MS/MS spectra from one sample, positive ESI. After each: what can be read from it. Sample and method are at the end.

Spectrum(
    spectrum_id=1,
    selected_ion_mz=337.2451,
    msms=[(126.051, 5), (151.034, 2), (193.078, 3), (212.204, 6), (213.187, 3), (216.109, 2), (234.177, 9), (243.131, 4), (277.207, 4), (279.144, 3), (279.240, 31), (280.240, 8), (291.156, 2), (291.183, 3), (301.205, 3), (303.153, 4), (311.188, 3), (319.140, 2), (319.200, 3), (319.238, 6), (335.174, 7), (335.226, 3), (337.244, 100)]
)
Tentative composition C17H34N2NaO3+. This scan alone may not settle the call. Retention 4.0 min.

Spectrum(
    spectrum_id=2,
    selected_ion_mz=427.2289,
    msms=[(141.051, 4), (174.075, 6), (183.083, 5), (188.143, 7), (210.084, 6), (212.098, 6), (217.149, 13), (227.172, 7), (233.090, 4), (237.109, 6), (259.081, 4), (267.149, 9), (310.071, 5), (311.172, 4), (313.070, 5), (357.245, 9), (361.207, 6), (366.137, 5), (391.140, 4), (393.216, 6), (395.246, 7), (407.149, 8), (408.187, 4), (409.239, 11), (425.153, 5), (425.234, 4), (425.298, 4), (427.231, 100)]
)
Composition C20H36NaO8+; not identified further. This ion alone may not settle the call. Retention 4.1 min.

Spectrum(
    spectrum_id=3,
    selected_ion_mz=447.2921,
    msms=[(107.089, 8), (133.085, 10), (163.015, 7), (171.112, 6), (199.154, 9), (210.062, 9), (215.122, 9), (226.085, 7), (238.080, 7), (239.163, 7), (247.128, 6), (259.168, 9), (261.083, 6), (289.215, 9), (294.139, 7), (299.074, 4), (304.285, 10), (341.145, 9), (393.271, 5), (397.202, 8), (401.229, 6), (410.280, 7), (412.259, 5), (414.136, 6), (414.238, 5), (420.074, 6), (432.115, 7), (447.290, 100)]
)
Tentative composition C21H44NaO8+. This ion alone may not settle the call. Retention 4.1 min.

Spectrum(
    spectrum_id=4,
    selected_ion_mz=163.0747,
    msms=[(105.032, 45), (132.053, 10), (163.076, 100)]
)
Ion C10H11O2+, likely [M+H]+ of C10H10O2; structure open. (p = 0.75). Retention 4.0 min.
Ranked candidates for C10H10O2 [M+H]+: Allyl benzoate, C=CCOC(=O)c1ccccc1, p=0.13 | Benzoylacetone, CC(=O)CC(=O)c1ccccc1, p=0.12 | 1-(7-methoxycyclohepta-1,3,4,6-tetraen-1-yl)ethanone, COC1=CC=C=CC=C1C(C)=O, p=0.06 | [6-(2-methoxyethenyl)cyclohexa-2,4-dien-1-ylidene]methanone, COC=CC1C=CC=CC1=C=O, p=0.04 | cyclopropyl benzoate, O=C(OC1CC1)c1ccccc1, p=0.03 | not listed, p=0.62
Peaks: 105.032 C7H5O+ loss of C3H6O | 163.076 C10H11O2+ (precursor)

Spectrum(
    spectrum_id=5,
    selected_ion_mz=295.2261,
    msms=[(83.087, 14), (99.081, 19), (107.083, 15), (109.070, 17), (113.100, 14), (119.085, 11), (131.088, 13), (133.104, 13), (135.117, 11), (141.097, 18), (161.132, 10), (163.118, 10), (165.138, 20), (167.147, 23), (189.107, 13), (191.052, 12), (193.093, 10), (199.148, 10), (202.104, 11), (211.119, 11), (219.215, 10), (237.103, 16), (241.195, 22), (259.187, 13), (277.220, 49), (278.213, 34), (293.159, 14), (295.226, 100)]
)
Ion C18H31O3+, likely [M+H]+ of C18H30O3; structure open. Much of the strong signal is not assigned to this ion. Retention 4.2 min.

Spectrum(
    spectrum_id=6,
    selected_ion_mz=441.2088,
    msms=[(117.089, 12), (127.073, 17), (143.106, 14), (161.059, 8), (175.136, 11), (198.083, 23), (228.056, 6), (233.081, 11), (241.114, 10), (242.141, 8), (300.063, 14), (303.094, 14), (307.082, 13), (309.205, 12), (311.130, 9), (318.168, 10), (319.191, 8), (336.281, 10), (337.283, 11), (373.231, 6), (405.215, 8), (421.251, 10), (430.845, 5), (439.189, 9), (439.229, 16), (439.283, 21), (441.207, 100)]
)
Tentative composition C20H34NaO9+. This ion alone may not settle the call. Retention 4.1 min.

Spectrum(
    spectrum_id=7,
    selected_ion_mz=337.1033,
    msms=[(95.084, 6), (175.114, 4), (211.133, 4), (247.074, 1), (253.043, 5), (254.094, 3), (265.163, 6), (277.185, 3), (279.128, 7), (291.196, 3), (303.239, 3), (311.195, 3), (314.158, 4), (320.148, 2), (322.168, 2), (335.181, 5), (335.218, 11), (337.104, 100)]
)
Composition C18H18NaO5+; not identified further. This ion alone may not settle the call. Retention 3.9 min.

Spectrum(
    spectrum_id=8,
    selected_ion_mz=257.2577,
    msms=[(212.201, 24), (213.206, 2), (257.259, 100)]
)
Likely N-[3-(dimethylamino)propyl]decanamide, CCCCCCCCCC(=O)NCCCN(C)C (C15H32N2O, [M+H]+). Class: Fatty Acyls. (p = 0.79). Retention 4.2 min.
Ranked candidates for C15H32N2O [M+H]+: N-[3-(dimethylamino)propyl]decanamide, CCCCCCCCCC(=O)NCCCN(C)C, p=0.79 | not listed, p=0.21
Peaks: 212.201 C13H26NO+ loss of C2H7N | 257.259 C15H33N2O+ (precursor)

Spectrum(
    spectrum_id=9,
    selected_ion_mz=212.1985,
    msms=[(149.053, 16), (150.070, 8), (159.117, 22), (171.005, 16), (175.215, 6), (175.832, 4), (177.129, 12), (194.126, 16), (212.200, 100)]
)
Tentative composition C13H26NO+. This scan alone may not settle the call. Retention 4.1 min.

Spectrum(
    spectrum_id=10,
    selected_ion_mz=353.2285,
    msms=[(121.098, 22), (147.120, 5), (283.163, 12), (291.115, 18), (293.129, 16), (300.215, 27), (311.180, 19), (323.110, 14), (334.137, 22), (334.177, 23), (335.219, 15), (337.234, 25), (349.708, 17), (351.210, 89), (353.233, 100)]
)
Tentative composition C20H33O5+. This scan alone may not settle the call. Much of the strong signal is not assigned to this ion. Retention 4.2 min.

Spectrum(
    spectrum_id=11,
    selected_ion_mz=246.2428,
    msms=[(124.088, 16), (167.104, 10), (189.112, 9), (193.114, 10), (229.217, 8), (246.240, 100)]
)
Tentative composition C14H32NO2+. Retention 4.2 min.

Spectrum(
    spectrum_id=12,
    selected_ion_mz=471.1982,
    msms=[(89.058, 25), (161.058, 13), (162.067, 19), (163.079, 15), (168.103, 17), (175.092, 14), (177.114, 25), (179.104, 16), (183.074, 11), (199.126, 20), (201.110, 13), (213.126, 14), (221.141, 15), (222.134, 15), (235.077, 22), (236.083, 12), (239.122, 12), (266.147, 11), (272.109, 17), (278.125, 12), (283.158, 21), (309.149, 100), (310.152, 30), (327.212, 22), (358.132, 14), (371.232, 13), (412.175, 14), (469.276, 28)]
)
Tentative composition C26H31O8+. This scan alone may not settle the call. Much of the strong signal is not assigned to this ion. Retention 4.0 min.

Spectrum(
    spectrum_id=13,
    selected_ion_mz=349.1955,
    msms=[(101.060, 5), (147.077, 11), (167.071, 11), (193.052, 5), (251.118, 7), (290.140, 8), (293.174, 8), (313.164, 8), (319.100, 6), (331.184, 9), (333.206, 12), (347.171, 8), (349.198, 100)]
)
Tentative composition C18H30NaO5+. This scan alone may not settle the call. Retention 4.1 min.

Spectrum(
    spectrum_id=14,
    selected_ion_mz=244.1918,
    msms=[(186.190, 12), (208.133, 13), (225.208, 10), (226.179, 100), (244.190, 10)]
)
[M+H]+ of C13H25NO3; a weak lead is N-Undecanoylglycine, CCCCCCCCCCC(=O)NCC(=O)O or something close to it. This scan alone may not settle the call. (p = 0.51). Retention 4.1 min.
Ranked candidates for C13H25NO3 [M+H]+: N-Undecanoylglycine, CCCCCCCCCCC(=O)NCC(=O)O, p=0.51 | not listed, p=0.49
Peaks: 226.179 C13H24NO2+ loss of H2O | 244.190 C13H26NO3+ (precursor)

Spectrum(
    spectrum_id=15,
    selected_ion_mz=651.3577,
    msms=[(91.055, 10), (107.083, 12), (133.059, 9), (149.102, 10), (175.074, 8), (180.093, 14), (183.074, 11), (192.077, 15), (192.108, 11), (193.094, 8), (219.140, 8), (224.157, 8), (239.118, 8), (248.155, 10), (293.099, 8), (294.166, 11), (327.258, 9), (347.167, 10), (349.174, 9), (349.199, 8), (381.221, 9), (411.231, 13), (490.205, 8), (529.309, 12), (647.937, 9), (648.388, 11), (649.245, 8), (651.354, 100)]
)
Tentative composition C29H56NaO14+. This ion alone may not settle the call. Retention 3.9 min.

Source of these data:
Source: Homo sapiens
Mass spectrometer: maXis
Preparation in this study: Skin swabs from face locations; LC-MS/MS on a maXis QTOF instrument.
This injection: time: day 14, 24 hours after use; treatment: Colgate facial cleanser; material: facial skin swab
Study: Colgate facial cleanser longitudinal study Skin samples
